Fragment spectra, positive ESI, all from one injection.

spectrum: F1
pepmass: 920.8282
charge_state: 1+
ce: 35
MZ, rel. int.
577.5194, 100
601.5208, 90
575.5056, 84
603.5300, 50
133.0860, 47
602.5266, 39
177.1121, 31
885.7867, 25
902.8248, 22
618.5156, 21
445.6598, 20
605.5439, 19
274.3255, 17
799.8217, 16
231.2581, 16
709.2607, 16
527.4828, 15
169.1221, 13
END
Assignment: Fragments with one fitting formula: 169.1221 C10H17O2+. No confident formula. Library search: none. Retention 10.9 min.

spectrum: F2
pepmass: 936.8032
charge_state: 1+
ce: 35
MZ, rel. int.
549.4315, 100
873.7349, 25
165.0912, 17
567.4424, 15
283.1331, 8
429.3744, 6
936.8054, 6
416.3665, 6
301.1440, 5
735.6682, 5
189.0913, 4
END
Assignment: Best ion formula, uncertain: C60H106NO6+. Estimated probability 0.69. Retention 10.9 min.
Peak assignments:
165.0912 C10H13O2+
189.0913 C12H13O2+
283.1331 C18H19O3+
301.1440 C18H21O4+
429.3744 C29H49O2+
549.4315 C37H57O3+
567.4424 C37H59O4+
735.6682 C50H87O3+
873.7349 C58H97O5+ (C2H9NO lost)
936.8054 C60H106NO6+ precursor

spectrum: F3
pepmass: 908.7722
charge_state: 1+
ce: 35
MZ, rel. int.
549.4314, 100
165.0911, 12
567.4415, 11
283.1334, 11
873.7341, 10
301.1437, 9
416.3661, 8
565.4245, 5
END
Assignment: Best ion formula, uncertain: C58H102NO6+. Estimated probability 0.84. Retention 10.9 min.
Peak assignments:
165.0911 C10H13O2+
283.1334 C18H19O3+
301.1437 C18H21O4+
549.4314 C37H57O3+
565.4245 C37H57O4+
567.4415 C37H59O4+
873.7341 C58H97O5+ (H2O + NH3 lost)

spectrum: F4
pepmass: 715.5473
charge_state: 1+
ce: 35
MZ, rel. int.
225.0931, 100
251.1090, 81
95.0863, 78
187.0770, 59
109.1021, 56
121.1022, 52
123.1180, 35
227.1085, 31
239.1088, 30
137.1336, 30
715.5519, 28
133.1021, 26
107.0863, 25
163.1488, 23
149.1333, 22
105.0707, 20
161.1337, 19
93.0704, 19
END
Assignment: Fragments with one fitting formula: 163.1488 C12H19+, 93.0704 C7H9+. No confident formula. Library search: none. Retention 10.9 min.

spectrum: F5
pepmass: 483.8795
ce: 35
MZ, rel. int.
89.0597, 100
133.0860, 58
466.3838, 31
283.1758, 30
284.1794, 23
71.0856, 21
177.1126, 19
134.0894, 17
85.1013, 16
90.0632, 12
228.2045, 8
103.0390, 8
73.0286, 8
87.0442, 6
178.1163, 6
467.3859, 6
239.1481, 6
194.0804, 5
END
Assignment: Fragments with one fitting formula: 103.0390 C4H7O3+, 89.0597 C4H9O2+, 87.0442 C4H7O2+, 85.1013 C6H13+, 73.0286 C3H5O2+, 71.0856 C5H11+. Possible markers: 89.0597 (polyethylene glycol unit). No confident formula. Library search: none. The spectrum may be mixed. Retention 10.9 min.

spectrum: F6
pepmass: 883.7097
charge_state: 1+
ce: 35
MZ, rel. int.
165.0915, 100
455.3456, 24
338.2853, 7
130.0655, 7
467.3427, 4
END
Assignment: Fragments with one fitting formula: 165.0915 C10H13O2+, 130.0655 C9H8N+. No confident formula. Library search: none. Retention 10.9 min.

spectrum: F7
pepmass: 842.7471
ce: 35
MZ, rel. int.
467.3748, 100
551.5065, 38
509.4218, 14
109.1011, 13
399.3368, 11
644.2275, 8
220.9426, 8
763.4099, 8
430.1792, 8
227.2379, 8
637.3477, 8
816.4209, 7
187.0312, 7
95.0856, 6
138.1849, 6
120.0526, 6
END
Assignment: Fragments with one fitting formula: 109.1011 C8H13+, 95.0856 C7H11+. No confident formula. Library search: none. Retention 11.0 min.

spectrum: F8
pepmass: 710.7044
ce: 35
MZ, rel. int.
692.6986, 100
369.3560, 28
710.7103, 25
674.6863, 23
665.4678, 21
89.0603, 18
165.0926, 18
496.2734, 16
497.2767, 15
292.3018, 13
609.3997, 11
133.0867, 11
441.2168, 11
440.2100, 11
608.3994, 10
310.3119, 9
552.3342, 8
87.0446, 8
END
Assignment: Best ion formula, uncertain: C45H92NO4+. The spectrum may be mixed. Retention 11.0 min.

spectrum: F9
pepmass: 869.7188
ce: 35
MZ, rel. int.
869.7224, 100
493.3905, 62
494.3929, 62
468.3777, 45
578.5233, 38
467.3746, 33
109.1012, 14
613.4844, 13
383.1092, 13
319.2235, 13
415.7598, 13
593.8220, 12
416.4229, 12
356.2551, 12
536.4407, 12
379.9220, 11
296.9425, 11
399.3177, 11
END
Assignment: Best ion formula, uncertain: C53H98NaO7+. Retention 11.0 min.
Peak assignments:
109.1012 C8H13+
467.3746 C28H51O5+
493.3905 C30H53O5+
869.7224 C53H98NaO7+ precursor

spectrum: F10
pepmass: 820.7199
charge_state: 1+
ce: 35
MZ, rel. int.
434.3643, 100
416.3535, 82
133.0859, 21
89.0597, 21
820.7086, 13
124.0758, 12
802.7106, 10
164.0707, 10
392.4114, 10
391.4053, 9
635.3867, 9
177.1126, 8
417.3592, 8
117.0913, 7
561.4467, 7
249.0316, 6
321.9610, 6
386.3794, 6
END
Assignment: Fragments with one fitting formula: 124.0758 C7H10NO+, 117.0913 C6H13O2+, 89.0597 C4H9O2+. Possible markers: 89.0597 (polyethylene glycol unit). No confident formula. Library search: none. The spectrum may be mixed. Retention 11.0 min.

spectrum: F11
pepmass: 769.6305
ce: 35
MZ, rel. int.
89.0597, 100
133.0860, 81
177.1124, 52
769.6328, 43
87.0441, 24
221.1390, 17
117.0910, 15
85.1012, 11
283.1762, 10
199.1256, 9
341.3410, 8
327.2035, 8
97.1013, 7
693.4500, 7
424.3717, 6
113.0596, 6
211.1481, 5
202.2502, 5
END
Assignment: Fragments with one fitting formula: 117.0910 C6H13O2+, 113.0596 C6H9O2+, 97.1013 C7H13+, 89.0597 C4H9O2+, 87.0441 C4H7O2+, 85.1012 C6H13+. Possible markers: 89.0597 (polyethylene glycol unit). No confident formula. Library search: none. Retention 11.0 min.

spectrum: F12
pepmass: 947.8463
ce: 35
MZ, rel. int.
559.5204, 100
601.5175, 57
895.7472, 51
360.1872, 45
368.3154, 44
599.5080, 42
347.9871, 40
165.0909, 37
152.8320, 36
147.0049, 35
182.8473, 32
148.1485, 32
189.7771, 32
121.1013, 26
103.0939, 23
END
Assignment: Best ion formula, uncertain: C59H112NO7+. The selected precursor is its M+1 isotope peak. Retention 11.0 min.

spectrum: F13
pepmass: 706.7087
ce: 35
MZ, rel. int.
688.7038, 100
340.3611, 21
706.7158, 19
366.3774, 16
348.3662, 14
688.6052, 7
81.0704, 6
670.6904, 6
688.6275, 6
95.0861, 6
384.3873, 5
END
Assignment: Ion formula C46H92NO3+; adduct and structure open. Retention 11.0 min.

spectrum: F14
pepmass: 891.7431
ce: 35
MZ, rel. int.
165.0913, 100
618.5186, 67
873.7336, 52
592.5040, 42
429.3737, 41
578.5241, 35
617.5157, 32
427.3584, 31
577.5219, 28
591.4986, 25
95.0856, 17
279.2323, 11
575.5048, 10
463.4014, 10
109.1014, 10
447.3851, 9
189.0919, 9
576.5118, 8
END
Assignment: Best ion formula, uncertain: C56H100NaO6+. This spectrum alone may not be enough to confirm it. Estimated probability 0.80. The spectrum may be mixed. Retention 11.0 min.
Peak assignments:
95.0856 C7H11+
109.1014 C8H13+
165.0913 C10H13O2+
189.0919 C12H13O2+
279.2323 C18H31O2+
427.3584 C29H47O2+
429.3737 C29H49O2+
447.3851 C29H51O3+
463.4014 C26H55O6+
575.5048 C37H67O4+
617.5157 C39H69O5+
873.7336 C56H98NaO5+ (H2O lost)

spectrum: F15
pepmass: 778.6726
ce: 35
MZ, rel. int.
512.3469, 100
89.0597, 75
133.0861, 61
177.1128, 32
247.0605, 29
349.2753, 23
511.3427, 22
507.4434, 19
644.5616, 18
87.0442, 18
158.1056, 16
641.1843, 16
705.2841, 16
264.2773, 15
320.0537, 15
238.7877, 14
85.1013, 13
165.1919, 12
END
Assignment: Fragments with one fitting formula: 89.0597 C4H9O2+, 87.0442 C4H7O2+, 85.1013 C6H13+. Possible markers: 89.0597 (polyethylene glycol unit). No confident formula. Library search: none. The spectrum may be mixed. Retention 11.1 min.

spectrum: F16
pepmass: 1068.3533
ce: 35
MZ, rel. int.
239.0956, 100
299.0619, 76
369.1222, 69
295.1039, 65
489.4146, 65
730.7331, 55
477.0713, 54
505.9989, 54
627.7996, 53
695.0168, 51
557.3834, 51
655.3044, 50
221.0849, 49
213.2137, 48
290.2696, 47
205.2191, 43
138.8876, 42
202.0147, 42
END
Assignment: Likely siloxane background ion. A better scan would help confirm this. Estimated probability 0.93. Retention 11.1 min.

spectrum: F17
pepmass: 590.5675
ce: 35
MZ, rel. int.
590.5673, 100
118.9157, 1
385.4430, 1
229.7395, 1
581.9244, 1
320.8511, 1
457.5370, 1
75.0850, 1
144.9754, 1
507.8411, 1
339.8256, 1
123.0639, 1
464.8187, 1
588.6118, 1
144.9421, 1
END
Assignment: Likely inorganic or metal-containing ion. Estimated probability 0.65. Retention 11.1 min.

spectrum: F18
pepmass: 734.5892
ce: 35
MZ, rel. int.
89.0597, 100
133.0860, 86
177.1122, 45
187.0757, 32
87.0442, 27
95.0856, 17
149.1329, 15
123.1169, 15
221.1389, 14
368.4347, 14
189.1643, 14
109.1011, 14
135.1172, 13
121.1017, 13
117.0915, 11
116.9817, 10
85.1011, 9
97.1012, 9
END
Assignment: Best ion formula, uncertain: C51H76NO2+. Another ion of the same compound would help confirm this. Estimated probability 0.78. The spectrum may be mixed. Retention 11.1 min.
Peak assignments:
85.1011 C6H13+
87.0442 C4H7O2+
95.0856 C7H11+
97.1012 C7H13+
109.1011 C8H13+
117.0915 C6H13O2+
121.1017 C9H13+
123.1169 C9H15+
135.1172 C10H15+
149.1329 C11H17+
187.0757 C12H11O2+
189.1643 C14H21+

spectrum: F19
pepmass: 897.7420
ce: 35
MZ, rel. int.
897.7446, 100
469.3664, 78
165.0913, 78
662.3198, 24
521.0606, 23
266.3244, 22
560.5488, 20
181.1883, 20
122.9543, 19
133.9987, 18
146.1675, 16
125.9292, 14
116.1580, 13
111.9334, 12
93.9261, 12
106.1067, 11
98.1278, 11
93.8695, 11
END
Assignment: Best ion formula, uncertain: C55H100NaO7+. The selected precursor is its M+2 isotope peak. Retention 11.1 min.

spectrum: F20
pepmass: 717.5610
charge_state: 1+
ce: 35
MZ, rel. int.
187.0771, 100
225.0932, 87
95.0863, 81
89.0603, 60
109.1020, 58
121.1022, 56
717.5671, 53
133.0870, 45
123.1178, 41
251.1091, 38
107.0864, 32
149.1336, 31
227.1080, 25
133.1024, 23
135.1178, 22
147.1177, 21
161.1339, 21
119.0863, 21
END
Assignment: Fragments with one fitting formula: 89.0603 C4H9O2+. Possible markers: 89.0603 (polyethylene glycol unit). No confident formula. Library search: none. Retention 11.1 min.

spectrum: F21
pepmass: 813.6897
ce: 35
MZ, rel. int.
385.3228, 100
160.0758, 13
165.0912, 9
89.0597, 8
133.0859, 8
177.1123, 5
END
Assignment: Fragments with one fitting formula: 89.0597 C4H9O2+. No confident formula. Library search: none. The spectrum may be mixed. Retention 11.1 min.

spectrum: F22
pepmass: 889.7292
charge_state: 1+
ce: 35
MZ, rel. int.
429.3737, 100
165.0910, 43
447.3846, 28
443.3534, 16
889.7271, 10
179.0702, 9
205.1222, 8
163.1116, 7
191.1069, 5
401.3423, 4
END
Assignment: Best ion formula, uncertain: C58H97O6+. Estimated probability 0.66. Retention 11.1 min.
Peak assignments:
163.1116 C11H15O+
165.0910 C10H13O2+
179.0702 C10H11O3+
191.1069 C12H15O2+
205.1222 C13H17O2+
401.3423 C27H45O2+
429.3737 C29H49O2+
443.3534 C29H47O3+
447.3846 C29H51O3+
889.7271 C58H97O6+ precursor

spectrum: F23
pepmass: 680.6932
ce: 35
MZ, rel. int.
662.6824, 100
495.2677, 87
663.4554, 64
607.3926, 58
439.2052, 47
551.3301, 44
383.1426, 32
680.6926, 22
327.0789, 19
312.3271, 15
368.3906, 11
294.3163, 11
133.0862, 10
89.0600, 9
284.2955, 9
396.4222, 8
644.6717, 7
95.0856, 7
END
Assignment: Neutral losses: H2O to 662.6824. Fragments with one fitting formula: 95.0856 C7H11+, 89.0600 C4H9O2+. No confident formula. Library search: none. The spectrum may be mixed. Retention 11.2 min.

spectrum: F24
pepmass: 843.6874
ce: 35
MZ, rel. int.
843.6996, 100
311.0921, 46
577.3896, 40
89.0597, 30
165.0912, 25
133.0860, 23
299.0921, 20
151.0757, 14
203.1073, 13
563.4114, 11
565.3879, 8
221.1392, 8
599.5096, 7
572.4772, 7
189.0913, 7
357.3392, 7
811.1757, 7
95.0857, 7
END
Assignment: Fragments with one fitting formula: 151.0757 C9H11O2+, 95.0857 C7H11+, 89.0597 C4H9O2+. Possible markers: 89.0597 (polyethylene glycol unit). No confident formula. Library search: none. The spectrum may be mixed. Retention 11.2 min.

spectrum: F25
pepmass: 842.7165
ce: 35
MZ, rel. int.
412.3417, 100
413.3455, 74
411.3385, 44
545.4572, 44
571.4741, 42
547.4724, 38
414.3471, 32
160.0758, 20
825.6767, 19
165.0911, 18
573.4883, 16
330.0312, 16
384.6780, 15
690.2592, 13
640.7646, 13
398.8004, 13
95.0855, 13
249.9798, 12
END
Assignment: Fragments with one fitting formula: 95.0855 C7H11+. No confident formula. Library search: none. Retention 11.2 min.

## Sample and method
Species: Homo sapiens
MS platform: Obitrap ID-X Tribrid
Study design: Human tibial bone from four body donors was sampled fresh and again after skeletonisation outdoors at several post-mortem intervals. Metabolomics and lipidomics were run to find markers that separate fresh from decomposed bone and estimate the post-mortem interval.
Run details: decomposition stage: Skeletonised; method: reversed-phase C18, positive ESI, lipidomics; clinical group: deceased body donor; time: 219 days post-mortem; material: tibial bone
Dataset: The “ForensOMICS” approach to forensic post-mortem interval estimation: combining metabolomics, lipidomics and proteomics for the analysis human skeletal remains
